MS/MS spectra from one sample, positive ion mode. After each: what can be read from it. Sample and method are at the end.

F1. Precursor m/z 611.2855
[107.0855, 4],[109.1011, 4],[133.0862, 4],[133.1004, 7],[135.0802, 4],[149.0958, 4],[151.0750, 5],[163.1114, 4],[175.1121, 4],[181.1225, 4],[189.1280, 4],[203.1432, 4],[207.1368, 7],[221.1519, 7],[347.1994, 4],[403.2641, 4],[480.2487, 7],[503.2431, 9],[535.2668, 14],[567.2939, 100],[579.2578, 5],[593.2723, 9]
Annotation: Ion C35H39N4O6+, likely [M+H]+ of C35H38N4O6; structure open. Likely class: Tetrapyrroles and derivatives. RT 10.7 min.
Peak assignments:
  593.2723: C35H37N4O5+
  579.2578: C34H35N4O5+
  567.2939: C34H39N4O4+
  535.2668: C33H35N4O3+
  347.1994: C24H27O2+
  221.1519: C14H21O2+
  207.1368: C13H19O2+
  151.0750: C9H11O2+
  149.0958: C10H13O+
  133.1004: C10H13+
Possible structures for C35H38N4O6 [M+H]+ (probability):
  CCC1c2cc3[nH]c4c(c3C)C(=O)C(C(=O)O)c4c3nc(cc4[nH]c(cc(n2)C1C)c(C(C)=O)c4C)C(C)C3CCC(=O)OC: 0.18
  CCC1c2cc3[nH]c4c(c3C)C(=O)C(C(=O)OC)c4c3nc(cc4[nH]c(cc(n2)C1C)c(C(C)=O)c4C)C(C)C3CCC(=O)O: 0.09
  something else: 0.73

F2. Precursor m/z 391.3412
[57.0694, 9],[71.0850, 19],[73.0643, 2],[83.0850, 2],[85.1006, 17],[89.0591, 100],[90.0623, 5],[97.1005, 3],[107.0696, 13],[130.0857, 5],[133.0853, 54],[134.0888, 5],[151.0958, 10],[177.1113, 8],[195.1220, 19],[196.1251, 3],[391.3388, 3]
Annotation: [M+H]+ of C22H46O5; a weak lead is 2-[2-[2-(2-tetradecoxyethoxy)ethoxy]ethoxy]ethanol, CCCCCCCCCCCCCCOCCOCCOCCOCCO or something close to it. Likely class: Organooxygen compounds. RT 10.7 min.
Peak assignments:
  391.3388: precursor
  195.1220: C8H19O5+
  151.0958: C6H15O4+
  107.0696: C4H11O3+
  85.1006: C6H13+
  71.0850: C5H11+
  57.0694: C4H9+
Possible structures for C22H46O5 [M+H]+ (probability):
  2-[2-[2-(2-tetradecoxyethoxy)ethoxy]ethoxy]ethanol, CCCCCCCCCCCCCCOCCOCCOCCOCCO: 0.64
  something else: 0.36

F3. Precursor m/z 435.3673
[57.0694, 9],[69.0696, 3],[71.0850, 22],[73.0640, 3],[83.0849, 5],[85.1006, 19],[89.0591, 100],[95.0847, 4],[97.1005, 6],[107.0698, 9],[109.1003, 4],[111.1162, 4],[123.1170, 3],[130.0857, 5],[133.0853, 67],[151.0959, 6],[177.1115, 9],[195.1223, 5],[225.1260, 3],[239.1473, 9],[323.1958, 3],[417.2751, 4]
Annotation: [M+H]+ of C24H50O6; a weak lead is CCCCCCCCCCCCCCOCCOCCOCCOCCOCCO or something close to it. Likely class: Organooxygen compounds. RT 10.7 min.
Peak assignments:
  239.1473: C10H23O6+
  195.1223: C8H19O5+
  151.0959: C6H15O4+
  107.0698: C4H11O3+
  97.1005: C7H13+
  85.1006: C6H13+
  83.0849: C6H11+
  71.0850: C5H11+
  57.0694: C4H9+
Possible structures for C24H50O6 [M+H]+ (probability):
  CCCCCCCCCCCCCCOCCOCCOCCOCCOCCO: 0.52
  something else: 0.48

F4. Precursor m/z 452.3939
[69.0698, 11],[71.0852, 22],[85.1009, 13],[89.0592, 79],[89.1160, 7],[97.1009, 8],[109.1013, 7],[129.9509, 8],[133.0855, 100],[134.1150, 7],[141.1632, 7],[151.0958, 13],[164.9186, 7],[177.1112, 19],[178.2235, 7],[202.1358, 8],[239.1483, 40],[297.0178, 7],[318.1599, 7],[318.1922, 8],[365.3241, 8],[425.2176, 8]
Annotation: Ion C24H54NO6+, likely [M+NH4]+ of C24H50O6; structure open. RT 10.7 min.
Peak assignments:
  239.1483: C10H23O6+
  151.0958: C6H15O4+
  141.1632: C10H21+
  109.1013: C8H13+
  97.1009: C7H13+
  85.1009: C6H13+
  71.0852: C5H11+
  69.0698: C5H9+
Possible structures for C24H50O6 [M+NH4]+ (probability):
  CCCCCCCCCCCCCCOCCOCCOCCOCCOCCO: 0.30
  CCCCCCCCCCCCC(C)OCCOCCOCCOCCOCCO (in silico): 0.06
  CCCCCCCCCCCC(CC)OCCOCCOCCOCCOCCO (in silico): 0.03
  something else: 0.61

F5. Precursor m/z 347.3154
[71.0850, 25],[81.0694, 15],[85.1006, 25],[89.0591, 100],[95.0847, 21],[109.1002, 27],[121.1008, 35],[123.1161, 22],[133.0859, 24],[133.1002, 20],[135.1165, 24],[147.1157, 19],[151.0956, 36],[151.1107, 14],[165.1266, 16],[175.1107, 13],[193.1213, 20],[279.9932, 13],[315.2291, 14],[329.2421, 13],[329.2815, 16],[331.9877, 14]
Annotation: Ion C20H43O4+, likely [M+H]+ of C20H42O4; structure open. RT 10.7 min.
Peak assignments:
  165.1266: C11H17O+
  151.1107: C10H15O+
  151.0956: C6H15O4+
  147.1157: C11H15+
  135.1165: C10H15+
  133.1002: C10H13+
  123.1161: C9H15+
  121.1008: C9H13+
  109.1002: C8H13+
  95.0847: C7H11+
  85.1006: C6H13+
  81.0694: C6H9+
  71.0850: C5H11+
Possible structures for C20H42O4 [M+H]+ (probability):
  2-[2-(2-tetradecoxyethoxy)ethoxy]ethanol, CCCCCCCCCCCCCCOCCOCCOCCO: 0.38
  2-[2-(2-tetradecan-5-yloxyethoxy)ethoxy]ethanol, CCCCCCCCCC(CCCC)OCCOCCOCCO: 0.05
  something else: 0.57

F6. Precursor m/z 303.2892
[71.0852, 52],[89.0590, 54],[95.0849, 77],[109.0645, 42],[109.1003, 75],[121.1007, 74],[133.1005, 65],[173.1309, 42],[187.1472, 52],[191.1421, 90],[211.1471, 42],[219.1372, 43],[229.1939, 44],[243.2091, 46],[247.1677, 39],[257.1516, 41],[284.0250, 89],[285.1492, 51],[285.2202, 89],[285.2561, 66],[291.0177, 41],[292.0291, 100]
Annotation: Ion formula C18H39O3+; adduct and structure open. A better scan would help confirm this. RT 10.8 min.

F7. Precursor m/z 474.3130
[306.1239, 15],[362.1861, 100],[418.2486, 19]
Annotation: Ion formula probably C28H45NO3P+. Likely class: Benzene and substituted derivatives. RT 10.8 min.
Peak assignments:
  418.2486: C24H37NO3P+
  362.1861: C20H29NO3P+
  306.1239: C16H21NO3P+
Possible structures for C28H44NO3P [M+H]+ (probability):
  CC(C)(C)c1ccc(OP(N)(=O)Oc2ccc(C(C)(C)C)cc2C(C)(C)C)c(C(C)(C)C)c1 (in silico): 0.18
  something else: 0.82

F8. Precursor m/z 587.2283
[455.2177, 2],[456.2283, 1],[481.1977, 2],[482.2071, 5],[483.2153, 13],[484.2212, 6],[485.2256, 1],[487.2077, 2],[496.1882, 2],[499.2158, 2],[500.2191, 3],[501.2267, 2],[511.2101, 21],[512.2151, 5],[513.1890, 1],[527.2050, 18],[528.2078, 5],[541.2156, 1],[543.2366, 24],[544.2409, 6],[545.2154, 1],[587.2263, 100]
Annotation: Ion formula probably C35H31N4O5+. A better scan would help confirm this. RT 10.8 min.
Peak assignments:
  587.2263: precursor
  543.2366: C34H31N4O3+
  527.2050: C33H27N4O3+
  511.2101: C33H27N4O2+
  501.2267: C32H29N4O2+
  500.2191: C34H30NO3+
  496.1882: C34H26NO3+
  481.1977: C31H29O5+
Possible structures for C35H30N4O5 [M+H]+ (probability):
  C=CC1=C(C)c2cc3[nH]c(c(C=CC(=O)O)c3C)c3c4nc(cc5[nH]c(cc1n2)c(C)c5C=C)C(C)=C4C(=O)C3C(=O)OC: 0.27
  something else: 0.73

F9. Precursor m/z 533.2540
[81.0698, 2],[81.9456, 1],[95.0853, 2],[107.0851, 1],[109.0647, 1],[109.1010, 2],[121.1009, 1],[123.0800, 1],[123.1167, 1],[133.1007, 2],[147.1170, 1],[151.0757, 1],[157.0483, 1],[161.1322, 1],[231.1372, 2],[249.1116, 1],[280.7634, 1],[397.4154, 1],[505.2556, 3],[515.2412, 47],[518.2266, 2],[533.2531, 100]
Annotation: Ion C33H33N4O3+, likely [M+H]+ of C33H32N4O3; structure open. Likely class: Tetrapyrroles and derivatives. A better scan would help confirm this. RT 10.8 min.
Peak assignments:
  533.2531: precursor
  515.2412: C33H31N4O2+
  505.2556: C32H33N4O2+
  133.1007: C10H13+
  109.1010: C8H13+
  81.0698: C6H9+

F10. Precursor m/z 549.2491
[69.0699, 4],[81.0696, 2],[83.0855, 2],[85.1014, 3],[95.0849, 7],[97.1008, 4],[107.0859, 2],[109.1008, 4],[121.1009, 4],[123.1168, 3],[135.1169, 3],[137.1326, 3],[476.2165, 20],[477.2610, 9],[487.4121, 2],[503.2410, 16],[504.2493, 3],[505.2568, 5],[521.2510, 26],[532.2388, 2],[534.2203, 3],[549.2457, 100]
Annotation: Ion formula probably C33H33N4O4+. RT 10.9 min.
Peak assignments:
  549.2457: precursor
  521.2510: C32H33N4O3+
  505.2568: C32H33N4O2+
  504.2493: C32H32N4O2+•
  503.2410: C32H31N4O2+
  477.2610: C31H33N4O+
  137.1326: C10H17+
  135.1169: C10H15+
  123.1168: C9H15+
  121.1009: C9H13+
  109.1008: C8H13+
  107.0859: C8H11+
  97.1008: C7H13+
  95.0849: C7H11+
  85.1014: C6H13+
  83.0855: C6H11+
  81.0696: C6H9+
  69.0699: C5H9+
Possible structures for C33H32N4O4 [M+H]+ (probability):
  C=CC1=C(C)c2cc3[nH]c(c4c5[nH]c(cc6nc(cc1n2)C(C)=C6CC)c(C)c5C(=O)OC4=O)C(CCC=O)C3C (in silico): 0.08
  C=Cc1c(C)c2cc3[nH]c(cc4nc(cc5nc(cc1[nH]2)C(C)=C5CCC(=O)O)C(CC(=O)O)=C4C)c(C)c3C=C: 0.06
  something else: 0.86

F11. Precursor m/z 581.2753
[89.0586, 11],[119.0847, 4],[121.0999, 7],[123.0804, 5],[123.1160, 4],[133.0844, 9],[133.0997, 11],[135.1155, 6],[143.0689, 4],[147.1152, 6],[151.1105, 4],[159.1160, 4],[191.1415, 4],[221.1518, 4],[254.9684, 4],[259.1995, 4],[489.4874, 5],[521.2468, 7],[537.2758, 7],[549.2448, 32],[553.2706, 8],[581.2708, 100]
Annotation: Ion C34H37N4O5+, likely [M+H]+ of C34H36N4O5; structure open. Likely class: Tetrapyrroles and derivatives. A better scan would help confirm this. RT 10.9 min.
Peak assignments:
  581.2708: precursor
  221.1518: C14H21O2+
  191.1415: C13H19O+
  159.1160: C12H15+
  151.1105: C10H15O+
  147.1152: C11H15+
  143.0689: C7H11O3+
  135.1155: C10H15+
  133.0997: C10H13+
  123.1160: C9H15+
  123.0804: C8H11O+
  121.0999: C9H13+
  119.0847: C9H11+
Possible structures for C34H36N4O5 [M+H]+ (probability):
  C=CC1=C(C)c2cc3nc(c4c5[nH]c(cc6[nH]c(cc1n2)C(C)C6CC)c(C)c5C(=O)OC4=O)C(CCC(=O)OC)C3C: 0.26
  something else: 0.74

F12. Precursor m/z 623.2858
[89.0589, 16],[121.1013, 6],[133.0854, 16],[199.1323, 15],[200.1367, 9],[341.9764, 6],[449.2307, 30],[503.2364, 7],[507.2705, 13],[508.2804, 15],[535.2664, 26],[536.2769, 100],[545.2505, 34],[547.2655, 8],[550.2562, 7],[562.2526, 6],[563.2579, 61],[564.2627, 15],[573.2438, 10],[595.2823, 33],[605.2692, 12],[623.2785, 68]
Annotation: Fragments with one fitting formula: 133.0854 C6H13O3+, 89.0589 C4H9O2+. Often a marker: 133.0854 (polyethylene glycol unit), 89.0589 (polyethylene glycol unit); isomers are possible. No confident formula. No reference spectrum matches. RT 10.9 min.

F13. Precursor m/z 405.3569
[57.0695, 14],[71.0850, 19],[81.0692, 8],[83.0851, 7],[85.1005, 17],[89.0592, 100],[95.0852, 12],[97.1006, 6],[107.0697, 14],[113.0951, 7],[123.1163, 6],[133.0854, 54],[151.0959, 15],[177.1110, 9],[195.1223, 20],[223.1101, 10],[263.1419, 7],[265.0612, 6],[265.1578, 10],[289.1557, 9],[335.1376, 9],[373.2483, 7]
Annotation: [M+H]+ of C23H48O5; a weak lead is 2-[2-[2-(2-pentadecoxyethoxy)ethoxy]ethoxy]ethanol, CCCCCCCCCCCCCCCOCCOCCOCCOCCO or something close to it. Likely class: Organooxygen compounds. RT 11.0 min.
Peak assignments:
  195.1223: C8H19O5+
  151.0959: C6H15O4+
  123.1163: C9H15+
  113.0951: C7H13O+
  107.0697: C4H11O3+
  97.1006: C7H13+
  95.0852: C7H11+
  85.1005: C6H13+
  83.0851: C6H11+
  81.0692: C6H9+
  71.0850: C5H11+
  57.0695: C4H9+
Possible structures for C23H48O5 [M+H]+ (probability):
  2-[2-[2-(2-pentadecoxyethoxy)ethoxy]ethoxy]ethanol, CCCCCCCCCCCCCCCOCCOCCOCCOCCO: 0.63
  something else: 0.37

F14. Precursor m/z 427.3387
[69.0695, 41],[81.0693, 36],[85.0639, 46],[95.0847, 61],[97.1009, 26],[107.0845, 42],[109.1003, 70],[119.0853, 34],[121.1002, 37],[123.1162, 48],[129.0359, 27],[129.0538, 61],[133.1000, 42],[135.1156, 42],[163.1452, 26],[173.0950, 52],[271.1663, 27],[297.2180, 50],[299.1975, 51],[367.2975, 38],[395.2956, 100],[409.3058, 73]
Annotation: Fragments with one fitting formula: 133.1000 C10H13+, 129.0538 C6H9O3+, 123.1162 C9H15+, 121.1002 C9H13+, 119.0853 C9H11+, 109.1003 C8H13+, 107.0845 C8H11+, 97.1009 C7H13+, 95.0847 C7H11+, 85.0639 C5H9O+, 81.0693 C6H9+, 69.0695 C5H9+. No confident formula. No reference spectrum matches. RT 11.0 min.

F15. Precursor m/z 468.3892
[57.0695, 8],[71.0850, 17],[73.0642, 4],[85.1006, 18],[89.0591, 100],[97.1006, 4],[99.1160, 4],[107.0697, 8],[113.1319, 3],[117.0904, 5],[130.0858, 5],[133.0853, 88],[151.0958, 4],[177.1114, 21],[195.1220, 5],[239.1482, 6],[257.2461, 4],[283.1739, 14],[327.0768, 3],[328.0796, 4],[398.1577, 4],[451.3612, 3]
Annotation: Ion C24H54NO7+, likely [M+NH4]+ of C24H50O7; structure open. Likely class: Organooxygen compounds. RT 11.0 min.
Peak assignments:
  283.1739: C12H27O7+
  257.2461: C16H33O2+
  239.1482: C10H23O6+
  195.1220: C8H19O5+
  117.0904: C6H13O2+
  107.0697: C4H11O3+
  97.1006: C7H13+
  85.1006: C6H13+
  73.0642: C4H9O+
  71.0850: C5H11+
  57.0695: C4H9+
Possible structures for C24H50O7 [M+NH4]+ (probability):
  Hexaethylene glycol monododecyl ether, CCCCCCCCCCCCOCCOCCOCCOCCOCCOCCO: 0.38
  CCCCCCCCCCC(C)OCCOCCOCCOCCOCCOCCO (in silico): 0.05
  something else: 0.57

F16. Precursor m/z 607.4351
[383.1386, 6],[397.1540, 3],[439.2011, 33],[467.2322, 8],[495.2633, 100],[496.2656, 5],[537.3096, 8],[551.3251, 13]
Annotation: Ion formula probably C39H59O5+. A better scan would help confirm this. Much of the strong signal is not assigned to this ion. RT 11.0 min.

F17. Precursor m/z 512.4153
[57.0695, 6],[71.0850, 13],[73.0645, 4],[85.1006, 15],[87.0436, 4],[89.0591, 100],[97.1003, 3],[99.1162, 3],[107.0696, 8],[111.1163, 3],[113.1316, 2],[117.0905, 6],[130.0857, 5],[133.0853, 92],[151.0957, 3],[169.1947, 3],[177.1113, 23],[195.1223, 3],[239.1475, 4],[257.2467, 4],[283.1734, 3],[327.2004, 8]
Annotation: [M+NH4]+ of C26H54O8; a weak lead is Dodecylheptaglycol, CCCCCCCCCCCCOCCOCCOCCOCCOCCOCCOCCO or something close to it. Likely class: Organooxygen compounds. RT 11.0 min.
Peak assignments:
  327.2004: C14H31O8+
  177.1113: C8H17O4+
  133.0853: C6H13O3+
  117.0905: C6H13O2+
  107.0696: C4H11O3+
  89.0591: C4H9O2+
  85.1006: C6H13+
  71.0850: C5H11+
  57.0695: C4H9+
Possible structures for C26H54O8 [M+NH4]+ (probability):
  Dodecylheptaglycol, CCCCCCCCCCCCOCCOCCOCCOCCOCCOCCOCCO: 0.69
  something else: 0.31

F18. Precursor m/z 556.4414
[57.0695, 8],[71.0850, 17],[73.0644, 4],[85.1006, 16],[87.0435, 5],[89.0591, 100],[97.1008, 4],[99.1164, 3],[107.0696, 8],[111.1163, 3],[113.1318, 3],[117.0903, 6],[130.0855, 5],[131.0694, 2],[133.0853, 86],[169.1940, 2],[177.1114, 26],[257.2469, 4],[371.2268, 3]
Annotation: [M+NH4]+ of C28H58O9; a weak lead is Octaethylene glycol monododecyl ether, CCCCCCCCCCCCOCCOCCOCCOCCOCCOCCOCCOCCO or something close to it. Likely class: Organooxygen compounds. RT 11.1 min.
Peak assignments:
  177.1114: C8H17O4+
  133.0853: C6H13O3+
  117.0903: C6H13O2+
  107.0696: C4H11O3+
  89.0591: C4H9O2+
  87.0435: C4H7O2+
  85.1006: C6H13+
  73.0644: C4H9O+
  71.0850: C5H11+
  57.0695: C4H9+
Possible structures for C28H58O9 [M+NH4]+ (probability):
  Octaethylene glycol monododecyl ether, CCCCCCCCCCCCOCCOCCOCCOCCOCCOCCOCCOCCO: 0.57
  something else: 0.43

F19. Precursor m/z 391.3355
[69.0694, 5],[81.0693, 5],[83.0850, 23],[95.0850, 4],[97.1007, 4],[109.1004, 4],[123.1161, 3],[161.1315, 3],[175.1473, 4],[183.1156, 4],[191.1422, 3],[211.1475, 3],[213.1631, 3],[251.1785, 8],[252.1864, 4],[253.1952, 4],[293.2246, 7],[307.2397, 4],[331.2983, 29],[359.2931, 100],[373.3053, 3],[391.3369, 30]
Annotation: Ion formula probably C29H43+. Much of the strong signal is not assigned to this ion. RT 11.1 min.

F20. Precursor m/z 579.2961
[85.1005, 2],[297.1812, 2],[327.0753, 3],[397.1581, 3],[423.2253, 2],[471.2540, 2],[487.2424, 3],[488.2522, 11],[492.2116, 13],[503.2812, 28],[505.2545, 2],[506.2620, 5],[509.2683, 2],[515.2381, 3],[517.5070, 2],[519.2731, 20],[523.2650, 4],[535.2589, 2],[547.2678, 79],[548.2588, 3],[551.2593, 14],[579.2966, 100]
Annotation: Ion formula probably C35H39N4O4+. Likely class: Tetrapyrroles and derivatives. RT 11.2 min.
Peak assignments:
  579.2966: precursor
  547.2678: C34H35N4O3+
  519.2731: C33H35N4O2+
  492.2116: C30H28N4O3+•
  488.2522: C29H34N3O4+
  327.0753: C20H11N2O3+
Possible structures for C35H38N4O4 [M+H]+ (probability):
  C=Cc1c2[nH]c(c1C)C=C1NC(=C3c4[nH]c(c(C)c4C(=O)C3C(=O)OC)C=c3[nH]c(c(C)c3CC)=C2)C(CCC=O)C1C: 0.18
  C=Cc1c2[nH]c(c1C)C=C1NC(=C3c4[nH]c(c(C)c4C(=O)C3C(=O)OC)C=c3[nH]c(c(C=O)c3CC)=C2)C(CCC)C1C: 0.13
  C=Cc1c(C)c2cc3nc(cc4nc(cc5[nH]c(cc1[nH]2)c(C)c5CC)C(C)=C4CCC(=O)OC)C(CCC(=O)O)=C3C: 0.05
  CCc1c(C)c2cc3[nH]c(cc4nc(c5c6nc(cc1[nH]2)C(C)=C6CC5)C(CCC(=O)OC)C4C)c(C)c3C=CC(=O)O: 0.03
  something else: 0.61

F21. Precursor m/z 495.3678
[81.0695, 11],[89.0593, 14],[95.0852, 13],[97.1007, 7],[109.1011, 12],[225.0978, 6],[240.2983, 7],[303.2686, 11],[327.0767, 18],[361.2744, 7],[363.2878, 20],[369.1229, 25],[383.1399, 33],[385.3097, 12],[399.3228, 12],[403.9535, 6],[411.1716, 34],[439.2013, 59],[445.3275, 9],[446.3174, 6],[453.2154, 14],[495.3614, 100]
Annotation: Fragments with one fitting formula: 109.1011 C8H13+, 97.1007 C7H13+, 95.0852 C7H11+, 89.0593 C4H9O2+, 81.0695 C6H9+. Often a marker: 89.0593 (polyethylene glycol unit); isomers are possible. No confident formula. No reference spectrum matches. RT 11.2 min.

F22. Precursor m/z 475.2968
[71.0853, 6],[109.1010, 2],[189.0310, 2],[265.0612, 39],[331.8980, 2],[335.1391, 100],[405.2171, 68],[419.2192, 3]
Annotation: Ion formula probably C28H44O4P+. Likely class: Organic phosphoric acids and derivatives. RT 11.3 min.
Peak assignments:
  405.2171: C23H34O4P+
  335.1391: C18H24O4P+
  265.0612: C13H14O4P+
  71.0853: C5H11+

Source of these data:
Source given for the study: environmental samples
MS platform: LTQ Orbitrap Elite
Material: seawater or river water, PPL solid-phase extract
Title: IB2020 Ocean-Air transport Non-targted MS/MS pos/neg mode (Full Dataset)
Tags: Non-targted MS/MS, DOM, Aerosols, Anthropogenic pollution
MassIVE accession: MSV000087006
